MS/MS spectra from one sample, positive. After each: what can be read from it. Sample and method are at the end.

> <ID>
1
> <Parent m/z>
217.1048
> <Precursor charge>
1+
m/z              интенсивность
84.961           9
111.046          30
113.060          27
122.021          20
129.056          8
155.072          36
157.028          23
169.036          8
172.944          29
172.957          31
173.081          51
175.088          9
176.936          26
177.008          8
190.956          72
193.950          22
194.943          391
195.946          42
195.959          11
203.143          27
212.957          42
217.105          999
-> Likely inorganic or metal-containing ion. A better scan would help confirm this. Observed at 2.4 min.

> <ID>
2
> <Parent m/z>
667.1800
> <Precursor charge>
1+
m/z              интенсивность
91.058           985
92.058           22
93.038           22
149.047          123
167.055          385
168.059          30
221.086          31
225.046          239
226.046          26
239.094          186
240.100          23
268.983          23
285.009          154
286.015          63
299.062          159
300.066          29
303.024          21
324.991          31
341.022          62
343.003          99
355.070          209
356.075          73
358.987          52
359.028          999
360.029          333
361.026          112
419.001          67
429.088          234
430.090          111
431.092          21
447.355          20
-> Likely siloxane background ion. Observed at 2.4 min.

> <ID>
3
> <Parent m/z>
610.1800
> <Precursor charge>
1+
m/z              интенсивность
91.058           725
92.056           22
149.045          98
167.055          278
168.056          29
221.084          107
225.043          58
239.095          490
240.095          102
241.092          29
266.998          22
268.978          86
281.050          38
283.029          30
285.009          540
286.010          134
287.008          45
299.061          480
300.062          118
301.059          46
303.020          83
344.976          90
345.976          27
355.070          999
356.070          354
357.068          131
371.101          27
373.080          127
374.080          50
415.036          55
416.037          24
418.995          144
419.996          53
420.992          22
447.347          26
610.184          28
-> Likely siloxane background ion. Observed at 2.4 min.

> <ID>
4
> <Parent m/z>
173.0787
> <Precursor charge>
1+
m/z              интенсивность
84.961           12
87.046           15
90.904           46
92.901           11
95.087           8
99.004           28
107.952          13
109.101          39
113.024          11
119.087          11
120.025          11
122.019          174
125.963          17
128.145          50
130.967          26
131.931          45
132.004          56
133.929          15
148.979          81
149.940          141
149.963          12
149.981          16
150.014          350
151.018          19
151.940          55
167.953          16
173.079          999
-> Tentative composition C6H14NaO4+. The call may need more than this one scan. Observed at 2.4 min.

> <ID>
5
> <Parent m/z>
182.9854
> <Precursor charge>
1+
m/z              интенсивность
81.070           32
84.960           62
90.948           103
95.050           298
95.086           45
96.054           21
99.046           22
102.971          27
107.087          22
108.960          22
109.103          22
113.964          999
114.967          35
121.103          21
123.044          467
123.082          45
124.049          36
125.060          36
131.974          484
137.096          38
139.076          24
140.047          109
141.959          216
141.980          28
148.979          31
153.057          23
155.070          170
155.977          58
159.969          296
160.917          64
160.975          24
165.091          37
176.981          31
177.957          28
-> Likely iron adduct ion: FeC5H7N2O2+. Observed at 2.4 min.

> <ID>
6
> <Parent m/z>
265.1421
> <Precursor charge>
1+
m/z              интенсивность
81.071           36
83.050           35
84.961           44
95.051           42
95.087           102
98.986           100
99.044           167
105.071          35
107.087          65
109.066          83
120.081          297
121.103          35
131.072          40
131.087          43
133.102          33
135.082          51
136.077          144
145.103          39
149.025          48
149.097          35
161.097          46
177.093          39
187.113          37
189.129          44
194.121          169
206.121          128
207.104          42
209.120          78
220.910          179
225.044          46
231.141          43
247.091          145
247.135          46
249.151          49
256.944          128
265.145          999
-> Small ions: 120.081 C8H10N+, 99.044 C5H7O2+. Observed at 2.4 min.

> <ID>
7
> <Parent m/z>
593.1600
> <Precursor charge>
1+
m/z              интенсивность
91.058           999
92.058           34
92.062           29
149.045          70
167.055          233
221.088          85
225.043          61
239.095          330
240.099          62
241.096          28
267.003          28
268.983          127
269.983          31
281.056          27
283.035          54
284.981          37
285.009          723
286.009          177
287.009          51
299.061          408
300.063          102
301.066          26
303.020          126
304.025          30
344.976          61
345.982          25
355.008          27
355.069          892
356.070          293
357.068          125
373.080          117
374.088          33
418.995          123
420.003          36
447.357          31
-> Likely siloxane background ion. Observed at 2.4 min.

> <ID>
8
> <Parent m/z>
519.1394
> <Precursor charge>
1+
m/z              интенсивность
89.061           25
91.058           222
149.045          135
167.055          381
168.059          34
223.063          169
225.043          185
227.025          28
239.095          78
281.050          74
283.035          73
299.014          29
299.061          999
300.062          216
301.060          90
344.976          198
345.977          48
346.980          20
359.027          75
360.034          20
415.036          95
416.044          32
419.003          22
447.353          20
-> Likely siloxane background ion. Observed at 2.4 min.

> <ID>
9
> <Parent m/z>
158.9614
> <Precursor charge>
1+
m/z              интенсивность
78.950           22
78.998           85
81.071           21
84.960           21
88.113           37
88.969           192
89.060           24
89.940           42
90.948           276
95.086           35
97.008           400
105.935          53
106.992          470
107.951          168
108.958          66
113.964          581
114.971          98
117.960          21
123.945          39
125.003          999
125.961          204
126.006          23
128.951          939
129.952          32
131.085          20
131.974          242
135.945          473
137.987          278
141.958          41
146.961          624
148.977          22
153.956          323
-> Likely inorganic or metal-containing ion. Observed at 2.4 min.

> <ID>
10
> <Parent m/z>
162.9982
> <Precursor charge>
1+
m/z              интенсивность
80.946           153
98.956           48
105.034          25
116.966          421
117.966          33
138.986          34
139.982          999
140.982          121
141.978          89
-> Likely inorganic or metal-containing ion. Observed at 2.5 min.

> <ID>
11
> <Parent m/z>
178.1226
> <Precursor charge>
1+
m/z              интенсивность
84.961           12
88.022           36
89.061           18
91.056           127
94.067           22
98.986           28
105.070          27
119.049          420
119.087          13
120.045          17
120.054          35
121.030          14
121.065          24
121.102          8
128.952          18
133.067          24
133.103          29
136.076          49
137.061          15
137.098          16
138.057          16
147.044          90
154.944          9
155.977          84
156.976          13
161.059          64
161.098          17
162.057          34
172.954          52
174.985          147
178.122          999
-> Ion formula C11H16NO+; adduct and structure open. Observed at 2.5 min.

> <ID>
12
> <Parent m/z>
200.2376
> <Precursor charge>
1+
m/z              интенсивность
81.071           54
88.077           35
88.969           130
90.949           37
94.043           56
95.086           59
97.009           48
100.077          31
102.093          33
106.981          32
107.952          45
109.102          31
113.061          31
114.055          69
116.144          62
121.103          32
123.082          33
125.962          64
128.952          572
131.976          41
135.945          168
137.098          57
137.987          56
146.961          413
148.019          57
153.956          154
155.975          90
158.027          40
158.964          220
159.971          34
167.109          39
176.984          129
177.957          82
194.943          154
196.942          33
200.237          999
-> Likely inorganic or metal-containing ion. Observed at 2.5 min.

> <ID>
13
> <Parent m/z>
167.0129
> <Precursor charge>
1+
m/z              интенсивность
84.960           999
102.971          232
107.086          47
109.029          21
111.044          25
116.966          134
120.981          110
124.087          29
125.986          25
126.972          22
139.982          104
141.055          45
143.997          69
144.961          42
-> Likely inorganic or metal-containing ion. Observed at 2.5 min.

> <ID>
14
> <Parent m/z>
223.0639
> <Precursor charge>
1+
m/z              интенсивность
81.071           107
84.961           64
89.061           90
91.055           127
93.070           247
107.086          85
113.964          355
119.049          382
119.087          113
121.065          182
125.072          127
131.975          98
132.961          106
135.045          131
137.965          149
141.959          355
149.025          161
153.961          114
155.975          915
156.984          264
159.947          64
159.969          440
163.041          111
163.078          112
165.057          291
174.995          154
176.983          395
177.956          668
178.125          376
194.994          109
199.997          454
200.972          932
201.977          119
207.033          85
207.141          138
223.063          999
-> Small ions: 121.065 C8H9O+, 107.086 C8H11+, 93.070 C7H9+. Observed at 2.5 min.

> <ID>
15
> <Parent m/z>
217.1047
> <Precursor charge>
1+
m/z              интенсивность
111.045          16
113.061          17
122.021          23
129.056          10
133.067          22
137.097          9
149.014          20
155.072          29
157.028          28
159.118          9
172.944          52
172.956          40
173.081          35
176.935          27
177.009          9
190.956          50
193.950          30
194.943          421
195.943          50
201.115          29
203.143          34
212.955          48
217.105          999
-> Likely inorganic or metal-containing ion. A better scan would help confirm this. Observed at 2.5 min.

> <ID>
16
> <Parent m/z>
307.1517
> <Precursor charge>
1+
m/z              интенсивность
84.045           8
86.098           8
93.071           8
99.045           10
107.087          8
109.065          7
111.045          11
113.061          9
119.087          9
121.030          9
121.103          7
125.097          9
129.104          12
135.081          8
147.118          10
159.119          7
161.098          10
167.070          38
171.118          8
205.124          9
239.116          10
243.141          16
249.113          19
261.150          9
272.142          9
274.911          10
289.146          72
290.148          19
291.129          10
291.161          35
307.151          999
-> Small ions: 135.081 C9H11O+, 125.097 C8H13O+, 111.045 C6H7O2+, 109.065 C7H9O+, 84.045 C4H6NO+. Observed at 2.5 min.

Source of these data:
Study organism: Homo sapiens
MS platform: Q Exactive
Preparation in this study: Soil swab extracts analysed by LC-MS/MS on a Q Exactive; injection blanks and an extraction blank included.
Run details: treatment: corpse decomposition; setting: pine forest; time: 0 days since placement; health: pre rupture; material: soil beneath corpse left hip
Project: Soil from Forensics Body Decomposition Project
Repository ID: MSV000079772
